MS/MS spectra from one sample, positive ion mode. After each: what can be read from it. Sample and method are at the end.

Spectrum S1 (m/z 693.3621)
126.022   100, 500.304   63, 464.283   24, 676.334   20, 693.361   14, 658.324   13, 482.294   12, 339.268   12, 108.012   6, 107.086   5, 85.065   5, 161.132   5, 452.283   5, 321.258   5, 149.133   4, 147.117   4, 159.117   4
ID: C32H57N2O12S+; most likely C32H53NO12S as [M+NH4]+. No structure assigned. Estimated probability 0.89. Elutes at 6.8 min.
Structure candidates for C32H53NO12S [M+NH4]+, most likely first: CC(CCC(=O)NCCS(=O)(=O)O)C1CCC2C3CC(O)C4CC(OC5OC(C(=O)O)C(O)C(O)C5O)CCC4(C)C3CCC12C 16%; CC(CCC(=O)NCCS(=O)(=O)O)C1CCC2C3C(O)CC4CC(OC5OC(C(=O)O)C(O)C(O)C5O)CCC4(C)C3CCC12C (in silico) 9%; CC(CCC(=O)NCCS(=O)(=O)O)C1CCC2C3CCC4CC(OC5OC(C(=O)O)C(O)C(O)C5O)CCC4(C)C3CC(O)C12C 5%; other 70%
Annotated peaks: 693.361 C32H57N2O12S+ precursor; 500.304 C29H42NO6+; 482.294 C26H44NO5S+; 464.283 C26H42NO4S+; 321.258 C16H37N2O2S+; 161.132 C12H17+; 159.117 C12H15+; 149.133 C11H17+; 147.117 C11H15+; 126.022 C2H8NO3S+; 108.012 C2H6NO2S+; 107.086 C8H11+; 85.065 C5H9O+

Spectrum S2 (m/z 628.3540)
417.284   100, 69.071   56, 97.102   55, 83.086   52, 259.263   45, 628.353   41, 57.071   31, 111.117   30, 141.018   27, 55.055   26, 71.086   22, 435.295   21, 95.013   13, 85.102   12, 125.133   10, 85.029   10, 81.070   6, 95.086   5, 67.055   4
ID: C28H54NO14+; most likely C28H50O14 as [M+NH4]+. No structure assigned. Estimated probability 0.94. Elutes at 6.8 min.
Annotated peaks: 628.353 C28H54NO14+ precursor; 141.018 C6H5O4+; 125.133 C9H17+; 111.117 C8H15+; 97.102 C7H13+; 95.086 C7H11+; 95.013 C5H3O2+; 85.102 C6H13+; 85.029 C4H5O2+; 83.086 C6H11+; 81.070 C6H9+; 71.086 C5H11+; 69.071 C5H9+; 67.055 C5H7+; 57.071 C4H9+; 55.055 C4H7+

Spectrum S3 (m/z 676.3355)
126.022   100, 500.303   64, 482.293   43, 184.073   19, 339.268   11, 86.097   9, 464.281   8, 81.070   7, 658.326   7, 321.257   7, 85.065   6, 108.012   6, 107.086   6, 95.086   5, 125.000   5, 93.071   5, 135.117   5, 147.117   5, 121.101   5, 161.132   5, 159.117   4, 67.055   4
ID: C32H54NO12S+; most likely C32H53NO12S as [M+H]+. No structure assigned. Estimated probability 0.76. Elutes at 6.8 min.
Annotated peaks: 658.326 C32H52NO11S+; 500.303 C29H42NO6+; 482.293 C29H40NO5+; 464.281 C29H38NO4+; 184.073 C9H12O4+•; 161.132 C12H17+; 159.117 C12H15+; 147.117 C11H15+; 135.117 C10H15+; 126.022 C2H8NO3S+; 121.101 C9H13+; 108.012 C2H6NO2S+; 107.086 C8H11+; 95.086 C7H11+; 93.071 C7H9+; 86.097 C5H12N+; 85.065 C5H9O+; 81.070 C6H9+; 67.055 C5H7+

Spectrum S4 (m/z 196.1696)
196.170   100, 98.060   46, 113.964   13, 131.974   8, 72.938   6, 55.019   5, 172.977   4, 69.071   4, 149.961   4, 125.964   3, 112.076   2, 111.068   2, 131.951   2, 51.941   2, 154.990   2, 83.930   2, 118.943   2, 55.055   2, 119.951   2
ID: C12H22NO+; most likely C12H21NO as [M+H]+. No structure assigned. Estimated probability 0.76. Elutes at 6.9 min.
Annotated peaks: 196.170 C12H22NO+ precursor; 112.076 C6H10NO+; 98.060 C5H8NO+; 69.071 C5H9+; 55.055 C4H7+; 55.019 C3H3O+

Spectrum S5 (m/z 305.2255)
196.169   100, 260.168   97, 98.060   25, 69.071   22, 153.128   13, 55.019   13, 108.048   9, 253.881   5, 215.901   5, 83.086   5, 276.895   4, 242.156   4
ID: Precursor loses C2H7N to 260.168. By mass alone: 98.060 C5H8NO+, 69.071 C5H9+. Elutes at 6.9 min.

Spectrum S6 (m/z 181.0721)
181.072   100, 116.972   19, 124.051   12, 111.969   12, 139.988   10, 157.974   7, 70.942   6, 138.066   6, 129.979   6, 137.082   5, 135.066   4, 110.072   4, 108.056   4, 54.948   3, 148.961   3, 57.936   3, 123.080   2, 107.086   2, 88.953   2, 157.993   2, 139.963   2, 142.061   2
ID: C7H9N4O2+; most likely C7H8N4O2 as [M+H]+. No structure assigned. Elutes at 6.9 min.

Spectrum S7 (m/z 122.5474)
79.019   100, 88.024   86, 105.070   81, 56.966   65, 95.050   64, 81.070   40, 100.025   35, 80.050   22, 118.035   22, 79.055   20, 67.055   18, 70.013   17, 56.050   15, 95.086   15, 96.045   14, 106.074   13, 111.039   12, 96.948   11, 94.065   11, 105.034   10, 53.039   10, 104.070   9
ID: Unassigned. Elutes at 7.0 min.

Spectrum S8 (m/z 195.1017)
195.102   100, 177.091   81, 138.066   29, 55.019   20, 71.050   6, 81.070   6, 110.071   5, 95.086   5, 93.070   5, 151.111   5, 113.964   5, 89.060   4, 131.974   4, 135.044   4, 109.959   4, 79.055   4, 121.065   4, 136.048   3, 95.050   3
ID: C11H15O3+; most likely C11H14O3 as [M+H]+. No structure assigned. Estimated probability 0.76. Elutes at 7.0 min.
Annotated peaks: 195.102 C11H15O3+ precursor; 177.091 C11H13O2+; 135.044 C8H7O2+; 121.065 C8H9O+; 95.086 C7H11+; 95.050 C6H7O+; 93.070 C7H9+; 81.070 C6H9+; 79.055 C6H7+; 71.050 C4H7O+; 55.019 C3H3O+

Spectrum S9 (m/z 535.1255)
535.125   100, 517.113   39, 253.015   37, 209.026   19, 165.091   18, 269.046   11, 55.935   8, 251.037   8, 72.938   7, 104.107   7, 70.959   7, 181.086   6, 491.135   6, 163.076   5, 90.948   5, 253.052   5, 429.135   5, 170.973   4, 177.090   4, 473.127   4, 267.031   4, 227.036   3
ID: By mass alone: 104.107 C5H14NO+. Often a marker: 104.107 (choline); isomers are possible. Elutes at 7.0 min.

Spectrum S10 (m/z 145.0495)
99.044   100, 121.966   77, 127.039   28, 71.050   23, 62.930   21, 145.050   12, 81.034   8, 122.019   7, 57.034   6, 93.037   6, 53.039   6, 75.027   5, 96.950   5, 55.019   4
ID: Composition C6H9O4+; not identified further. A better scan would help confirm this. Estimated probability 0.97. Elutes at 7.1 min.
Annotated peaks: 145.050 C6H9O4+ precursor; 127.039 C6H7O3+; 99.044 C5H7O2+; 81.034 C5H5O+; 71.050 C4H7O+; 57.034 C3H5O+; 55.019 C3H3O+; 53.039 C4H5+

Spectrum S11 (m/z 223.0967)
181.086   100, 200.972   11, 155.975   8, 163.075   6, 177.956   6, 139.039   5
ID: C12H15O4+; most likely C12H14O4 as [M+H]+. No structure assigned. Estimated probability 0.82. Elutes at 7.2 min.
Structure candidates, most likely first: CMPF, CCCc1oc(CCC(=O)O)c(C(=O)O)c1C as [M+H-H2O]+ 10%; (5-hydroxy-4-methoxy-2-prop-1-enylphenyl) acetate, CC=Cc1cc(OC)c(O)cc1OC(C)=O as [M+H]+ 5%; 6-hydroxy-7-methoxy-4,4-dimethyl-3H-chromen-2-one, COc1cc2c(cc1O)C(C)(C)CC(=O)O2 as [M+H]+ 3%; 5,7-dimethoxy-4-methyl-3,4-dihydrochromen-2-one, COc1cc(OC)c2c(c1)OC(=O)CC2C as [M+H]+ 3%; other 79%
Annotated peaks: 181.086 C10H13O3+; 163.075 C10H11O2+; 139.039 C7H7O3+

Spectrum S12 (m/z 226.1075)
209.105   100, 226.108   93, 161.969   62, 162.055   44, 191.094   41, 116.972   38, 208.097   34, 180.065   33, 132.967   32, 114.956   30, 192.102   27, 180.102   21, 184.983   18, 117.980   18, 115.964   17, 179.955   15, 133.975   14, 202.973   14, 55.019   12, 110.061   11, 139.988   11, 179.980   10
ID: C11H16NO4+; most likely C11H15NO4 as [M+H]+. No structure assigned. Elutes at 7.3 min.

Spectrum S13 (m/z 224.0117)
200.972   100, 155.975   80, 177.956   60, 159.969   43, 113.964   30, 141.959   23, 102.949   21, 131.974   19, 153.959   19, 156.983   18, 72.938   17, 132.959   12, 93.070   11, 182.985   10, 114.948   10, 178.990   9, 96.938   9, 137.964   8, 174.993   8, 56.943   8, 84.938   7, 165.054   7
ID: Reads as inorganic or metal-containing ion. Estimated probability 0.80. Elutes at 7.4 min.

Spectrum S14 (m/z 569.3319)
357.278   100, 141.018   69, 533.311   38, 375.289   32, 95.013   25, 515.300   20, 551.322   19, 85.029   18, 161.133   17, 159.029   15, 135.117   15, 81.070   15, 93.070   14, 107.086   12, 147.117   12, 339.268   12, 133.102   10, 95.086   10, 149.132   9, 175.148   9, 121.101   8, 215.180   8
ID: C30H49O10+; most likely C30H48O10 as [M+H]+. No structure assigned. Likely class: Steroids and steroid derivatives. Estimated probability 0.85. Elutes at 7.6 min.
Structure candidates for C30H48O10 [M+H]+, most likely first: deoxycholoyl-24-O-(beta-glucuronate), CC(CCC(=O)OC1OC(C(=O)O)C(O)C(O)C1O)C1CCC2C3CCC4CC(O)CCC4(C)C3CC(O)C12C 11%; chenodeoxycholoyl-24-O-(beta-glucuronate), CC(CCC(=O)OC1OC(C(=O)O)C(O)C(O)C1O)C1CCC2C3C(O)CC4CC(O)CCC4(C)C3CCC12C 9%; hyodeoxycholate 6-O-(beta-glucuronate), CC(CCC(=O)O)C1CCC2C3CC(OC4OC(C(=O)O)C(O)C(O)C4O)C4CC(O)CCC4(C)C3CCC12C 7%; CC(CCC(=O)O)C1CCC2C3C(O)CC4CC(OC(=O)C(O)C(O)C(O)C(O)C=O)CCC4(C)C3CCC12C (in silico) 5%; other 68%
Annotated peaks: 551.322 C30H47O9+; 515.300 C30H43O7+; 215.180 C16H23+; 175.148 C13H19+; 161.133 C12H17+; 159.029 C6H7O5+; 149.132 C11H17+; 147.117 C11H15+; 141.018 C6H5O4+; 135.117 C10H15+; 133.102 C10H13+; 121.101 C9H13+; 107.086 C8H11+; 95.086 C7H11+; 95.013 C5H3O2+; 93.070 C7H9+; 85.029 C4H5O2+; 81.070 C6H9+

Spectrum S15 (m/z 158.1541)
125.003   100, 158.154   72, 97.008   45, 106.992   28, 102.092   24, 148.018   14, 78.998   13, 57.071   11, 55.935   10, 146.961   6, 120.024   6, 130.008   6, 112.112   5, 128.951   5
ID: Best ion formula, uncertain: C9H20NO+. Much of the strong signal is not assigned to this ion. Elutes at 7.8 min.

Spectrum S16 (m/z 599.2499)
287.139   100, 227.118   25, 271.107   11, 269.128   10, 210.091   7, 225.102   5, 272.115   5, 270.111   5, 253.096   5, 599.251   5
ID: C33H35N4O7+; most likely C33H34N4O7 as [M+H]+. No structure assigned. Elutes at 7.8 min.

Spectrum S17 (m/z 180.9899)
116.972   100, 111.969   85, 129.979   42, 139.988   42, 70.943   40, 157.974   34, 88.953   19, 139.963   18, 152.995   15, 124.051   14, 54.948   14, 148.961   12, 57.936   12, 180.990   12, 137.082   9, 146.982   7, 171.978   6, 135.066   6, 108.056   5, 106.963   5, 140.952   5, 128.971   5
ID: Reads as inorganic or metal-containing ion. Estimated probability 0.80. Elutes at 7.9 min.

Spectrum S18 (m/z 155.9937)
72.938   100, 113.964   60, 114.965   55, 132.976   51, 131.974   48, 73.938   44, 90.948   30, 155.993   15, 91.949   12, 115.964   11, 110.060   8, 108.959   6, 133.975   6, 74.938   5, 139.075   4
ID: Reads as inorganic or metal-containing ion. Estimated probability 0.80. Elutes at 8.0 min.

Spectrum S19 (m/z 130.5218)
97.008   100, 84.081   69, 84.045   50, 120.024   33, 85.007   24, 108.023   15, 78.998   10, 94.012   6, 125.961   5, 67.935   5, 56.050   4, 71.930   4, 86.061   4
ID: Not annotated. Elutes at 8.1 min.

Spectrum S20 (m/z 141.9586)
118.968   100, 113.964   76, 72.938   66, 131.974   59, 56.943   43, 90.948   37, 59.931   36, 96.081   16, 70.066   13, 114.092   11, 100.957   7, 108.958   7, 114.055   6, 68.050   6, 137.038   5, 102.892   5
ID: Reads as inorganic or metal-containing ion. Estimated probability 0.80. Elutes at 8.2 min.

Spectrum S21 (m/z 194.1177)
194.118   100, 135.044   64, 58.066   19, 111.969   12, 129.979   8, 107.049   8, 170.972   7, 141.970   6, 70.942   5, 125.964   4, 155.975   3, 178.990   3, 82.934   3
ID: Best ion formula, uncertain: C11H16NO2+. The call may need more than this one scan. Estimated probability 0.70. Elutes at 8.3 min.
Annotated peaks: 194.118 C11H16NO2+ precursor; 135.044 C8H7O2+; 107.049 C7H7O+; 58.066 C3H8N+

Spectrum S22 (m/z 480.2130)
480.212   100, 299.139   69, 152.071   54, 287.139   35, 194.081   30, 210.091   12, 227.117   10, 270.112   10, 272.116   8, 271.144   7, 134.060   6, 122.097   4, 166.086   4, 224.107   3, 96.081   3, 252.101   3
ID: C26H30N3O6+; most likely C26H29N3O6 as [M+H]+. No structure assigned. Elutes at 8.6 min.

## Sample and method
Organism: Homo sapiens
Study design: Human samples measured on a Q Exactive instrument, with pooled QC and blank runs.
Method: Q Exactive
Project: data grenoble-08-06-2020-blabla
Keywords: chu
